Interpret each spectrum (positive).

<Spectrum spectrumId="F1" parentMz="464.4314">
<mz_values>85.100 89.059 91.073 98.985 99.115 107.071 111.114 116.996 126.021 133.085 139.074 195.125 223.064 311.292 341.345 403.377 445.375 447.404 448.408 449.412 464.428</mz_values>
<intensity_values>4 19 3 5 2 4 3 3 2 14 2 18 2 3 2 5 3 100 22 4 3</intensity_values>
<label>"" "" "" "" "" "" "" "" "" "" "" "" "" "" "" "C24H51O4+ (loss of C2H7NO)" "" "C26H55O5+ (loss of NH3)" "" "" "C26H58NO5+ precursor"</label>
</Spectrum>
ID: Ion C26H58NO5+, likely [M+NH4]+ of C26H54O5; structure open. A better scan would help confirm this. RT = 512 s.
Ranked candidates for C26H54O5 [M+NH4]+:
  2-[2-[2-(2-octadecoxyethoxy)ethoxy]ethoxy]ethanol, CCCCCCCCCCCCCCCCCCOCCOCCOCCOCCO: 0.24
  not listed: 0.76

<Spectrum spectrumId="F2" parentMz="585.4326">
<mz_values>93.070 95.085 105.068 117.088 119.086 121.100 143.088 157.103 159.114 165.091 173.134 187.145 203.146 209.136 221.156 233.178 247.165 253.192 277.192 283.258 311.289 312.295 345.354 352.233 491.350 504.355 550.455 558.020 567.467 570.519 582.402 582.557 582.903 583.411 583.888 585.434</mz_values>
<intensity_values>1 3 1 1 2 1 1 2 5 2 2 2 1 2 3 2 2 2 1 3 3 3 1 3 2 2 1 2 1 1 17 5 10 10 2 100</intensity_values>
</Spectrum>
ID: By mass alone: 121.100 C9H13+, 95.085 C7H11+, 93.070 C7H9+. No formula scored well. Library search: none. RT = 512 s

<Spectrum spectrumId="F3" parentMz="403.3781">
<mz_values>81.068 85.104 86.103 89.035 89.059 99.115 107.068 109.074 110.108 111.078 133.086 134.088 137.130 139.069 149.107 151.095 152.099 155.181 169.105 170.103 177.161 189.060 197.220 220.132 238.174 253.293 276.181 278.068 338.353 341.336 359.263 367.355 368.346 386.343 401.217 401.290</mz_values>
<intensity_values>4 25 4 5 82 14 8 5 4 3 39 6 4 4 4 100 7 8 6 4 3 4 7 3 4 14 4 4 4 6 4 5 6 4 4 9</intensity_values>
<label>"" "" "" "" "" "" "" "" "" "" "" "" "" "" "" "C6H15O4+" "" "" "" "" "" "" "" "" "" "" "" "" "" "" "" "" "" "" "" ""</label>
</Spectrum>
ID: Ion C24H51O4+, likely [M+H]+ of C24H50O4; structure open. A better scan would help confirm this. RT = 513 s.
Ranked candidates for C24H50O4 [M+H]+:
  2-[2-(2-octadecoxyethoxy)ethoxy]ethanol, CCCCCCCCCCCCCCCCCCOCCOCCOCCO: 0.39
  1-[2-[2-(2-nonoxyethoxy)ethoxy]ethoxy]nonane, CCCCCCCCCOCCOCCOCCOCCCCCCCCC: 0.03
  not listed: 0.58

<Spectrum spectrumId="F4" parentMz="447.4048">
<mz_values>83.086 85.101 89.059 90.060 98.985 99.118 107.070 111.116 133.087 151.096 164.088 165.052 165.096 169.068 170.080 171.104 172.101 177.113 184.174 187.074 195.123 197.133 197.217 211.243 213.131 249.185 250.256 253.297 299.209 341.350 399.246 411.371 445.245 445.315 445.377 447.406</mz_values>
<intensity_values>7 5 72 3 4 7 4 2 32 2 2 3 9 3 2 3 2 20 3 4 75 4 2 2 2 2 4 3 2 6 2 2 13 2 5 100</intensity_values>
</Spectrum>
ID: By mass alone: 107.070 C4H11O3+, 89.059 C4H9O2+, 85.101 C6H13+. Often a marker: 89.059 (polyethylene glycol unit); isomers are possible. No formula scored well. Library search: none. RT = 513 s

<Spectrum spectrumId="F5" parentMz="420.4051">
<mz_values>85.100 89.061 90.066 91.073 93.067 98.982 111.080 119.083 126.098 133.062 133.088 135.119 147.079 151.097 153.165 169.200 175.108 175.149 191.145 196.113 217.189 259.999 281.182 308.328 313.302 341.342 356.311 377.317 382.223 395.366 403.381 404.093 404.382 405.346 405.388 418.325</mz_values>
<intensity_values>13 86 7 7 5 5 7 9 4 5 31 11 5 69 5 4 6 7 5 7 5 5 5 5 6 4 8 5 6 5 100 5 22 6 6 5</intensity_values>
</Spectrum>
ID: Tentative composition C24H54NO4+. A better scan would help confirm this. RT = 514 s

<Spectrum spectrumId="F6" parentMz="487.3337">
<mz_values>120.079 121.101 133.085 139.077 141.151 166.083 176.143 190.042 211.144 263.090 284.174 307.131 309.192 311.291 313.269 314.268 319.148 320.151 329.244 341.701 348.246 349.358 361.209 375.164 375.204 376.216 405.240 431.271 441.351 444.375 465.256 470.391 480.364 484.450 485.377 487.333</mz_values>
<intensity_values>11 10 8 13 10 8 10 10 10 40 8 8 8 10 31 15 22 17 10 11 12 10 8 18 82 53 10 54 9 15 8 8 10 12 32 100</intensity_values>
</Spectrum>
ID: Ion formula C30H48O3P+; adduct and structure open. A better scan would help confirm this. RT = 516 s

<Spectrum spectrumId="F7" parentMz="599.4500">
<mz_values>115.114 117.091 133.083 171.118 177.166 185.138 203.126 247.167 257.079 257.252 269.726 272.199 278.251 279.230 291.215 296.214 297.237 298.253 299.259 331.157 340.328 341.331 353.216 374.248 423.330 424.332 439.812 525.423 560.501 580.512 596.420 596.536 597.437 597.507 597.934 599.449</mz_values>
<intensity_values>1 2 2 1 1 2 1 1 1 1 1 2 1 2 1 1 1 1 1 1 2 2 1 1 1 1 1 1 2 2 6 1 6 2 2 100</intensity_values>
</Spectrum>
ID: Tentative composition C34H63O8+. A better scan would help confirm this. RT = 517 s

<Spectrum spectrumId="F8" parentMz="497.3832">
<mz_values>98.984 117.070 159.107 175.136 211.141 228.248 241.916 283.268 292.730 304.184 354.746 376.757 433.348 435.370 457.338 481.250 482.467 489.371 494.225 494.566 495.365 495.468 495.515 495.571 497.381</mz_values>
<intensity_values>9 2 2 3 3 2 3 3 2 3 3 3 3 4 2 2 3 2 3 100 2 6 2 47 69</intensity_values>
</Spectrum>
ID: Tentative composition C29H53O6+. Another ion of the same compound would help confirm this. Much of the strong signal is not assigned to this ion. RT = 517 s

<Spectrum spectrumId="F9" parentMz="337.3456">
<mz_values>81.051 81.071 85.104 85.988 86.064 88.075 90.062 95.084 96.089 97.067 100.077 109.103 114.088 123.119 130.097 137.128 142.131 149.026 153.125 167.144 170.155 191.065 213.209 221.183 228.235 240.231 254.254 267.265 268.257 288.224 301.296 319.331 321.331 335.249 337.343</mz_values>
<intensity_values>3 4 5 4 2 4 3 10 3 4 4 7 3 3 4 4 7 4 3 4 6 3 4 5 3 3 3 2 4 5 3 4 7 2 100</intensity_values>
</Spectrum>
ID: By mass alone: 130.097 C5H12N3O+, 88.075 C4H10NO+. No formula scored well. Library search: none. RT = 518 s

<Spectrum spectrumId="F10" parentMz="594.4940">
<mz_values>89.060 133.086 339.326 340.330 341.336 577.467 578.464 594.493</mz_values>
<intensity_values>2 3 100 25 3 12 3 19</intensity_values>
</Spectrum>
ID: Ion C32H68NO8+, likely [M+NH4]+ of C32H64O8; structure open. Much of the strong signal is not assigned to this ion. RT = 519 s

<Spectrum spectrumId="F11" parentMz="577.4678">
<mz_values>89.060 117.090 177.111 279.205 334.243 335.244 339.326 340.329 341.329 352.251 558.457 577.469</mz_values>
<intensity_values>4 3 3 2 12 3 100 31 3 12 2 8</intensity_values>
<label>"" "" "" "" "" "" "C22H43O2+" "" "" "" "" "C32H65O8+ precursor"</label>
</Spectrum>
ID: Tentative composition C32H65O8+. A better scan would help confirm this. RT = 520 s.
Ranked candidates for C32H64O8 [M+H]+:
  CCCCCCCCCCCCCCCCCC(=O)OCCCCOCCOCCOCCOCCOCCO: 0.17
  CCCCCCCCC=CCCCCCCCCOCCOCCOCCOCCOCCOCCOCCO: 0.03
  not listed: 0.80

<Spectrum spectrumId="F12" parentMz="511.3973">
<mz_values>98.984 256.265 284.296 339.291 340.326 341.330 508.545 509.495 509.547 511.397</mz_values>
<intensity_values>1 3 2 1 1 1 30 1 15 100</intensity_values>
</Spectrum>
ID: Tentative composition C28H56NaO6+. A better scan would help confirm this. RT = 521 s

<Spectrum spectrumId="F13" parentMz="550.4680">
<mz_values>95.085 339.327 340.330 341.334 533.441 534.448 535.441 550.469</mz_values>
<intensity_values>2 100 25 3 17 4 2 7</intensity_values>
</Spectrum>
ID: Ion C30H64NO7+, likely [M+NH4]+ of C30H60O7; structure open. Much of the strong signal is not assigned to this ion. RT = 521 s

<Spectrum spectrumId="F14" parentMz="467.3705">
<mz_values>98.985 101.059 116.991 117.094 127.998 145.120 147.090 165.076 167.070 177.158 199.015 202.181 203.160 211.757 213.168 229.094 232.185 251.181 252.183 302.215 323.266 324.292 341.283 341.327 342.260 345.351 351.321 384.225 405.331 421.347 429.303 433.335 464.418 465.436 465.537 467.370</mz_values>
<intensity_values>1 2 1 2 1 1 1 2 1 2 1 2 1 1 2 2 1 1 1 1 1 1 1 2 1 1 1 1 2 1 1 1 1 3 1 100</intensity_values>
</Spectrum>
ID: Tentative composition C26H52NaO5+. Another ion of the same compound would help confirm this. RT = 522 s

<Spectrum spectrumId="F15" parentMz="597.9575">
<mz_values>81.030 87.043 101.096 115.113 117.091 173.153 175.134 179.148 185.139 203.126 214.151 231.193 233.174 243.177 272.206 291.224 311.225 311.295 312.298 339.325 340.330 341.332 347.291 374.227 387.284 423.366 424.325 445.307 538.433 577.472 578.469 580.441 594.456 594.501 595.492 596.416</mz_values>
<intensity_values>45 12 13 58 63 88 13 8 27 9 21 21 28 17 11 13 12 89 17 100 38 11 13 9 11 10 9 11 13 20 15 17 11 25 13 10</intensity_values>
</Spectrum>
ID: By mass alone: 173.153 C10H21O2+, 117.091 C6H13O2+, 101.096 C6H13O+. No formula scored well. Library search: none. RT = 524 s

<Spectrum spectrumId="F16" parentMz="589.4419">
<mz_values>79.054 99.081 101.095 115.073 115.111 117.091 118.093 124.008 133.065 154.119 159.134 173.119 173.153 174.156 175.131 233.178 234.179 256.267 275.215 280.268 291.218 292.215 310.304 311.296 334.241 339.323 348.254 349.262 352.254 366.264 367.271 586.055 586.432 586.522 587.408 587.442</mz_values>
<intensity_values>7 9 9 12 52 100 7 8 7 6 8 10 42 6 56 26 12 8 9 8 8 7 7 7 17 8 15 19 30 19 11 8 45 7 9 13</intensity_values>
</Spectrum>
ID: By mass alone: 173.153 C10H21O2+, 117.091 C6H13O2+, 115.111 C7H15O+, 79.054 C6H7+. No formula scored well. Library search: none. RT = 525 s

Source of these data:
Sample origin: Homo sapiens
Mass spectrometer: maXis
Study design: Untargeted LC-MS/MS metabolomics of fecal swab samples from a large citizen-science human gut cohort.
Material: feces
Extract: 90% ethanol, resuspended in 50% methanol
Dataset: AmericanGut3K dataset
Tags: Fecal
Accession: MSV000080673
